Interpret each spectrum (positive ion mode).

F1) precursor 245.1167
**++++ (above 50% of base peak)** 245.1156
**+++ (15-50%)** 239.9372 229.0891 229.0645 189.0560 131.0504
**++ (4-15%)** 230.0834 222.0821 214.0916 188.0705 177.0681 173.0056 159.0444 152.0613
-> Tentative composition C15H17O3+. It comes off at 3.3 min.

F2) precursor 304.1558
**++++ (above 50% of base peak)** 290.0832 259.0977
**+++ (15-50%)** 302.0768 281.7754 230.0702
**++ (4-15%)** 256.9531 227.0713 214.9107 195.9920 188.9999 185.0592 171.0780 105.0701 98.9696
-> Mass differences fit C2H7N to 259.0977. Fragments with one fitting formula: 105.0701 C8H9+. Formula: undetermined. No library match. It comes off at 3.1 min.

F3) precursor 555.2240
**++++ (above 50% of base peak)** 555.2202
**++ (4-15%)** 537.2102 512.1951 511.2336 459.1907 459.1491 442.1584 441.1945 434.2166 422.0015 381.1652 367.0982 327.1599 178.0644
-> Tentative composition C28H36NaO10+. This scan alone may not settle the call. It comes off at 3.5 min.
Peak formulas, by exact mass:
  555.2202 C28H36NaO10+ (precursor)
  537.2102 C28H34NaO9+
  511.2336 C27H36NaO8+
  381.1652 C21H26NaO5+
  367.0982 C15H20NaO9+
  327.1599 C20H23O4+

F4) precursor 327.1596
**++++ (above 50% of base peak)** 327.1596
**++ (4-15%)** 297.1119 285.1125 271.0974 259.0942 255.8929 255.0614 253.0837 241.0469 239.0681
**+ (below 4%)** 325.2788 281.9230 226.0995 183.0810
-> Ion formula C20H23O4+; adduct and structure open. It comes off at 3.4 min.

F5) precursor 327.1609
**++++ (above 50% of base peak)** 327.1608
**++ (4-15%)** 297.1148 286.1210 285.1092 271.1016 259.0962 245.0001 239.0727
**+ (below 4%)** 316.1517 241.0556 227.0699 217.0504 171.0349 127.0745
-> Ion formula C20H23O4+; adduct and structure open. This scan alone may not settle the call. It comes off at 3.4 min.

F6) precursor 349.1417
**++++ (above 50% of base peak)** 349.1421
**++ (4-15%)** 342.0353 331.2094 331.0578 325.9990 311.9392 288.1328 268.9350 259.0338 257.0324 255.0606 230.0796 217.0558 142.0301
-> Tentative composition C20H22NaO4+. This ion alone may not settle the call. It comes off at 3.4 min.

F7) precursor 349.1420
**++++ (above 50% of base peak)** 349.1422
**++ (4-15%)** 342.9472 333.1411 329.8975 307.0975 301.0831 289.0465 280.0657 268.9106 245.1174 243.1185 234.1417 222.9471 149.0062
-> Ion formula C20H22NaO4+; adduct and structure open. This ion alone may not settle the call. It comes off at 3.6 min.

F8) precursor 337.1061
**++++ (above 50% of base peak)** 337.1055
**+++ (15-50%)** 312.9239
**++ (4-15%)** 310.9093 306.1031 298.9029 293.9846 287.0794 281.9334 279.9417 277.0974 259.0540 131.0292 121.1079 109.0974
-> Ion formula C18H18NaO5+; adduct and structure open. This ion alone may not settle the call. It comes off at 3.5 min.

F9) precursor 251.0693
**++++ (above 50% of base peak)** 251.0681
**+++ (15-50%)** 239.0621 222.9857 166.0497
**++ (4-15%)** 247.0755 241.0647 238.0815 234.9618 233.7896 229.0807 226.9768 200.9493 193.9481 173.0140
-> Tentative composition C14H12NaO3+. This ion alone may not settle the call. Some main peaks are unassigned, so the spectrum may be mixed. It comes off at 3.2 min.

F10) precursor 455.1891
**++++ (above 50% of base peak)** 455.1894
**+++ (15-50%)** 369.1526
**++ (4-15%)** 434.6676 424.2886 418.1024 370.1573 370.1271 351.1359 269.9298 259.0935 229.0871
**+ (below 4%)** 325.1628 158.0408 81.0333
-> Ion C20H32NaO10+, likely [M+Na]+ of C20H32O10; structure open. This scan alone may not settle the call. It comes off at 3.1 min.
Peak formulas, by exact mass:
  455.1894 C20H32NaO10+ (precursor)
  259.0935 C13H16NaO4+
  229.0871 C14H13O3+
  81.0333 C5H5O+

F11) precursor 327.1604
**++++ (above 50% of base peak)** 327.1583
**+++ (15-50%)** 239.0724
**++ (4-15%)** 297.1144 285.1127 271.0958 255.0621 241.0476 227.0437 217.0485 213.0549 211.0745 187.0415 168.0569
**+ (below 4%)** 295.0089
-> Ion C20H23O4+, likely [M+H]+ of C20H22O4; structure open. It comes off at 3.4 min.

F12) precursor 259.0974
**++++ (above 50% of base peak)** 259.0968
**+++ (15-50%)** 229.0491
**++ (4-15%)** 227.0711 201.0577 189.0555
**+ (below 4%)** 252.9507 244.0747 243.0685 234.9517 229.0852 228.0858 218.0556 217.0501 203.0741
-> Ion C15H15O4+, likely [M+H]+ of C15H14O4; structure open. It comes off at 3.1 min.
Peak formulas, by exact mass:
  259.0968 C15H15O4+ (precursor)
  229.0852 C14H13O3+
  229.0491 C13H9O4+
  227.0711 C14H11O3+
  217.0501 C12H9O4+
  189.0555 C11H9O3+
Chance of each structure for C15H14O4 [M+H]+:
  Xanthoxyletin, COc1c2c(cc3oc(=O)ccc13)OC(C)(C)C=C2: 0.24
  5-Methoxyseselin, COc1cc2c(c3oc(=O)ccc13)C=CC(C)(C)O2: 0.07
  not listed: 0.69

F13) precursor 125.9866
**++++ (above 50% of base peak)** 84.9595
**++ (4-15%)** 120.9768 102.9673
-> Probably not a sample metabolite as such: calcium adduct ion, CaC3H4NO2+. It comes off at 3.1 min.

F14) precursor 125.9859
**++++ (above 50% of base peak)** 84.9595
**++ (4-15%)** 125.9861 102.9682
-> Tentative composition C3H6Cl2N+. This scan alone may not settle the call. It comes off at 3.1 min.
Peak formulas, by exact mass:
  125.9861 C3H6Cl2N+ (precursor)
  84.9595 CH3Cl2+

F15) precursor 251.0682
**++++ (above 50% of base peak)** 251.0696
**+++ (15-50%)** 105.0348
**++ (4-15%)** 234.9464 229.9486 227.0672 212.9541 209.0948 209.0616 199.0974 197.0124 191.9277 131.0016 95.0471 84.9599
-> Tentative composition C14H12NaO3+. This ion alone may not settle the call. It comes off at 3.2 min.

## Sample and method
Source: Citrus sinensis
Mass spectrometer: maXis 4G
Preparation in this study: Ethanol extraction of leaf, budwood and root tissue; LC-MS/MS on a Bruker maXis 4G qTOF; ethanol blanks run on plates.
Setting: orchard grove
Genotype: rootstock Swingle
Disease rating: 3
Strain: Hamlin scion
Material: Budwood
Extract: ethanol
Dataset: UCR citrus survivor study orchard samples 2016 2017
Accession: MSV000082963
